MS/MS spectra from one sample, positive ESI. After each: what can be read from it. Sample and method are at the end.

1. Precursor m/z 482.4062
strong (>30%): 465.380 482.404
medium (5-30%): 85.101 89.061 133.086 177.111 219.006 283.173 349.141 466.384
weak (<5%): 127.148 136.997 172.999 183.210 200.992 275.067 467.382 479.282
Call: Ion formula probably C25H56NO7+. The call may need more than this one scan. Confidence 0.62. Retention 6.6 min.
Peak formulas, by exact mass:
- m/z 85.101 C6H13+
- m/z 127.148 C9H19+
- m/z 465.380 C25H53O7+
- m/z 482.404 C25H56NO7+ precursor
Possible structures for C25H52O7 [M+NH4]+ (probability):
- CCCCCCCCCCCCCOCCOCCOCCOCCOCCOCCO (0.14)
- CCCCCCCCCCCC(C)OCCOCCOCCOCCOCCOCCO (in silico) (0.03)
- none of these (0.83)

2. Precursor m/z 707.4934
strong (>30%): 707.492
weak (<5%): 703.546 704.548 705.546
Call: Composition C35H72NaO12+; not identified further. This ion alone may not settle the call. Retention 6.6 min.

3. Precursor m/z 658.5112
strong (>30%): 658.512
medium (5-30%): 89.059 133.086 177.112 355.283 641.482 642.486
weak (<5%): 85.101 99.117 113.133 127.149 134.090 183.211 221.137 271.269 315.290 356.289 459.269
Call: Tentatively C13-Alcohol-10-ethoxylate, CCCCCCCCCCCCCOCCOCCOCCOCCOCCOCCOCCOCCOCCOCCO or a related isomer (C33H68O11, [M+NH4]+). Likely class: Organooxygen compounds. Confidence 0.51. Retention 6.6 min.
Peak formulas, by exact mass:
- m/z 85.101 C6H13+
- m/z 89.059 C4H9O2+
- m/z 99.117 C7H15+
- m/z 113.133 C8H17+
- m/z 127.149 C9H19+
- m/z 133.086 C6H13O3+
- m/z 177.112 C8H17O4+
- m/z 183.211 C13H27+
- m/z 221.137 C10H21O5+
- m/z 315.290 C19H39O3+
- m/z 355.283 C21H39O4+
- m/z 641.482 C33H69O11+
- m/z 658.512 C33H72NO11+ precursor
Possible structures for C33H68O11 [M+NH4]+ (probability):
- C13-Alcohol-10-ethoxylate, CCCCCCCCCCCCCOCCOCCOCCOCCOCCOCCOCCOCCOCCOCCO (0.40)
- CC(C)CCCCCCCCCCOCCOCCOCCOCCOCCOCCOCCOCCOCCOCCO (0.07)
- none of these (0.53)

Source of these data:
Mass spectrometer: maXis
Run details: run type: blank
Dataset: Danone fermentation study
